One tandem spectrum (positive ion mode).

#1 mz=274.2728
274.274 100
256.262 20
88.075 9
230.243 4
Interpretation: Ion C16H36NO2+, likely [M+H]+ of C16H35NO2; structure open. tR 5.2 min.
Chance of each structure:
- Lauryldiethanolamine, CCCCCCCCCCCCN(CCO)CCO as [M+H]+, p=0.27
- Palmitic acid, CCCCCCCCCCCCCCCC(=O)O as [M+NH4]+, p=0.06
- none of these, p=0.67
Annotated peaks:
- m/z 274.274 precursor
- m/z 256.262 C16H34NO+ (loss of H2O)
- m/z 88.075 C4H10NO+

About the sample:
Mass spectrometer: impact
Sample metadata: run type: blank; method: C18 RP-UHPLC, Bruker Maxis Impact, positive mode LC-MS/MS
